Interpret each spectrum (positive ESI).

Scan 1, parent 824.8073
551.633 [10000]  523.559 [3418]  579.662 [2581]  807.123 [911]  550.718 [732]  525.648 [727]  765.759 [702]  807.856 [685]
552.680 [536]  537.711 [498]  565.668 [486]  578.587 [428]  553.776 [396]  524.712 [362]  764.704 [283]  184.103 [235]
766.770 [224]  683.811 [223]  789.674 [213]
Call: Tentative composition C52H106NO5+. This scan alone may not settle the call. Elutes at 4369 s.

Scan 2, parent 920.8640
619.662 [10000]  621.644 [7446]  647.683 [5977]  591.646 [5298](C41H83O+)  605.637 [5078]  633.661 [3291]  607.673 [2651](C42H87O+)  577.599 [2418]
635.649 [2266]  563.578 [2262](C38H75O2+)  903.933 [1715]  649.706 [1639]  549.569 [1591]  675.725 [1500]  593.610 [1345]  661.683 [1073]
535.664 [829]  579.604 [754]  565.617 [623]  551.654 [418]  537.601 [270]  521.609 [231]  663.706 [205]
Call: Tentative composition C58H114NO6+. Likely class: Glycerolipids. Estimated probability 0.80. Elutes at 4375 s.

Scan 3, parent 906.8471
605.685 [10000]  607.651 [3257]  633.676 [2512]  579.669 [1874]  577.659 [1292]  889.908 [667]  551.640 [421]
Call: Ion formula C57H112NO6+; adduct and structure open. Likely class: Glycerolipids. This scan alone may not settle the call. Estimated probability 0.98. Elutes at 4347 s.

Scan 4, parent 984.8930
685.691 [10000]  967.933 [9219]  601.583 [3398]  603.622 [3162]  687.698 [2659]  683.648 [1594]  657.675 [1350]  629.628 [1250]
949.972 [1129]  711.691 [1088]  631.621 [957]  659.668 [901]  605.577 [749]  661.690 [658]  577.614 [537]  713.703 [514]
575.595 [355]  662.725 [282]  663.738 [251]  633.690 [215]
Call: Tentative composition C63H118NO6+. Elutes at 4358 s.

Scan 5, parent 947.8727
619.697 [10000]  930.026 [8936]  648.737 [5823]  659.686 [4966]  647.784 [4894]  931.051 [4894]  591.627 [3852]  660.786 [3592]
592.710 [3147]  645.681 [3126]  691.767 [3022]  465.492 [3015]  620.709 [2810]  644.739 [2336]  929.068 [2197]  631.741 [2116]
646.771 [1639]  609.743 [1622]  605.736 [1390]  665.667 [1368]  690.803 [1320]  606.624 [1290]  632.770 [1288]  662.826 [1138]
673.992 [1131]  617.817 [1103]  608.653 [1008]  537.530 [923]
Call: Tentative composition C59H115N2O6+. This ion alone may not settle the call. Elutes at 4353 s.

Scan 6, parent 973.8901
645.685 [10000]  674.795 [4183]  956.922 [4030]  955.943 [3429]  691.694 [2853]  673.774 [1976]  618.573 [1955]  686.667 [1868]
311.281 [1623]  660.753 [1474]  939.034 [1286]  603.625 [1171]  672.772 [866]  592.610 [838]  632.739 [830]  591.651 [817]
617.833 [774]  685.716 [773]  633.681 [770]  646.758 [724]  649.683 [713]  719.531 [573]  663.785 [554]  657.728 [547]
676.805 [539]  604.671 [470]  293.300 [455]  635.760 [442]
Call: Tentative composition C61H117N2O6+. This ion alone may not settle the call. Elutes at 4358 s.

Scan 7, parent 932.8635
633.693 [10000](C44H89O+)  605.680 [5444]  631.700 [5132]  659.720 [3074]  603.670 [3008]  577.643 [2756]  915.938 [2281]  549.607 [725]
661.721 [684]  687.722 [340]  579.658 [297]  575.631 [257]  607.686 [214]
Call: Tentative composition C59H114NO6+. Estimated probability 0.79. Elutes at 4355 s.

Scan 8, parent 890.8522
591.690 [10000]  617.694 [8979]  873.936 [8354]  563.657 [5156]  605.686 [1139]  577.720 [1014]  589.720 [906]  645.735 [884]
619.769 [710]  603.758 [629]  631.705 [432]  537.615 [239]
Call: Tentative composition C57H112NO5+. This scan alone may not settle the call. Elutes at 4374 s.

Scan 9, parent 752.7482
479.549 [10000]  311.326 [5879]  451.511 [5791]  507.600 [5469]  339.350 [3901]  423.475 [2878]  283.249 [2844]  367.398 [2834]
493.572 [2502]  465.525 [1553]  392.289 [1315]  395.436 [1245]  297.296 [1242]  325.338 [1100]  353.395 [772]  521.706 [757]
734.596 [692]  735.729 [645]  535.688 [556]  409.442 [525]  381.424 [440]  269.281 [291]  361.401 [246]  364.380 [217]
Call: Tentative composition C48H98NO4+. This scan alone may not settle the call. Much of the strong signal is not assigned to this ion. Elutes at 4354 s.

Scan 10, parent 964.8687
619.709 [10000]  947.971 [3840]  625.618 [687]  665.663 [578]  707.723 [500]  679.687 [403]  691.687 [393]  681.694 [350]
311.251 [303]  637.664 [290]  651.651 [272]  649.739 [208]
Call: Tentative composition C63H114NO5+. This scan alone may not settle the call. Elutes at 4361 s.

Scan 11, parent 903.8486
604.690 [10000]  603.673 [4634]  886.926 [3533]  630.764 [828]  602.709 [666]  578.703 [632]  606.657 [490](C41H84NO+)  885.545 [486]
601.690 [356]  629.772 [334]  632.724 [331]  576.699 [292]  605.774 [245]  868.808 [213]  577.693 [205]
Call: Tentative composition C57H111N2O5+. This ion alone may not settle the call. Estimated probability 0.58. Elutes at 4345 s.

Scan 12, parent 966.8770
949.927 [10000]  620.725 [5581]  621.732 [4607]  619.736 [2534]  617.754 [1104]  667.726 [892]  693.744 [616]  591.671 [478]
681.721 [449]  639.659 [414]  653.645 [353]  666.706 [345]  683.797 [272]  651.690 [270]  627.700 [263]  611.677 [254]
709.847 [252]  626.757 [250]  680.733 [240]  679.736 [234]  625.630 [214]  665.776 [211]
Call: Tentative composition C63H114NO5+. What was isolated is the M+2 isotope of that ion. Elutes at 4364 s.

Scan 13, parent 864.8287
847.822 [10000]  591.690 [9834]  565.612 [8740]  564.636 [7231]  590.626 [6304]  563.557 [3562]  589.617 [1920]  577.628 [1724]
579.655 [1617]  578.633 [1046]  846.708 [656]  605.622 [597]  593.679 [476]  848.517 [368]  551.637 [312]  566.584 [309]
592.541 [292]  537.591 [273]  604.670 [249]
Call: Tentative composition C55H108NO5+. What was isolated is the M+2 isotope of that ion. Elutes at 4343 s.

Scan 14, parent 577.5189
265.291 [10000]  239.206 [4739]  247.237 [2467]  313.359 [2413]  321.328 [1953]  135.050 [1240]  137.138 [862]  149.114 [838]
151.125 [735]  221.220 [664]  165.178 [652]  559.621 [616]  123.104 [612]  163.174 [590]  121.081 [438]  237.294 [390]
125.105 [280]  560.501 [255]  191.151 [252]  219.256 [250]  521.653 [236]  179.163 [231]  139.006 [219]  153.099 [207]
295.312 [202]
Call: Tentative composition C37H69O4+. Elutes at 4351 s.

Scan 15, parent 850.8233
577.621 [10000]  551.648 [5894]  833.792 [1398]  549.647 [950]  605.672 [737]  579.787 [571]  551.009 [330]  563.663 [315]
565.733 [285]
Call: Tentative composition C54H108NO5+. This scan alone may not settle the call. Elutes at 4360 s.

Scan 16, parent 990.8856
645.607 [10000](C42H79NO3+•)  974.024 [4172]  706.755 [3010]  973.032 [2432]  708.745 [2087]  677.703 [1882]  705.757 [1879]  684.694 [1748]
678.757 [1588]  734.717 [1295](C51H92NO+)  651.686 [1227]  624.600 [1159]  680.629 [1029]  650.636 [965]  658.781 [922]  649.550 [846]
623.692 [739]  934.924 [724]  691.827 [707]  955.991 [640]  707.732 [638]  931.000 [500]  621.560 [498](C43H73O2+)  656.736 [474]
711.724 [474](C46H95O4+)  283.271 [468]  712.758 [465]  646.248 [464]
Call: Tentative composition C65H116NO5+. This scan alone may not settle the call. Estimated probability 0.72. Elutes at 4370 s.

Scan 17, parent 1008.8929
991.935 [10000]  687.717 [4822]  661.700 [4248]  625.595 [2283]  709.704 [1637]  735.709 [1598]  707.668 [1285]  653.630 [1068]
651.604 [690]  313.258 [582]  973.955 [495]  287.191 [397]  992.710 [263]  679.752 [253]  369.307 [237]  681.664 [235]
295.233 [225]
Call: Tentative composition C65H118NO6+. This scan alone may not settle the call. Elutes at 4349 s.

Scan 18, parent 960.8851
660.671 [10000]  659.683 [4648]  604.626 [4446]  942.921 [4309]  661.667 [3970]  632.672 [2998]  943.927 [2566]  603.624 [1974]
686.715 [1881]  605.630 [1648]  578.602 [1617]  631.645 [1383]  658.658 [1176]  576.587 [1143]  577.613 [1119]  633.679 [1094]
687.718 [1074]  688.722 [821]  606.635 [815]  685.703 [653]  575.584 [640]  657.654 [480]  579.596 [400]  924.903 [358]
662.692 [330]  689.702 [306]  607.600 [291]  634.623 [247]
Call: Tentative composition C61H116NO6+. What was isolated is the M+2 isotope of that ion. Elutes at 4353 s.

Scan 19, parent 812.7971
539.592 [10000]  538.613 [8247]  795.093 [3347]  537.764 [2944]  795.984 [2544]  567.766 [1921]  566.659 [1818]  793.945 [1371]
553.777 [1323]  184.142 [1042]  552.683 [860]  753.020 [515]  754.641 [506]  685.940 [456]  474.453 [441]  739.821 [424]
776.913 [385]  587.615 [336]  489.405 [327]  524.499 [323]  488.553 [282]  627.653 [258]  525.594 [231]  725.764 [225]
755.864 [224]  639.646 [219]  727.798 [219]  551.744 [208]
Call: Tentative composition C51H104NO5+. What was isolated is the M+2 isotope of that ion. Elutes at 4344 s.

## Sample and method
Organism or sample type: Homo sapiens
Instrument: LTQ Orbitrap Velos
Preparation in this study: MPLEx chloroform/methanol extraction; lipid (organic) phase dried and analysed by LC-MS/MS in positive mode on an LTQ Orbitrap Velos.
Treatment: MERS-CoV delta4b mutant infection
Material: Calu-3 2B4 cells
Method: lipidomics, positive mode
Time: 7 hours
Title: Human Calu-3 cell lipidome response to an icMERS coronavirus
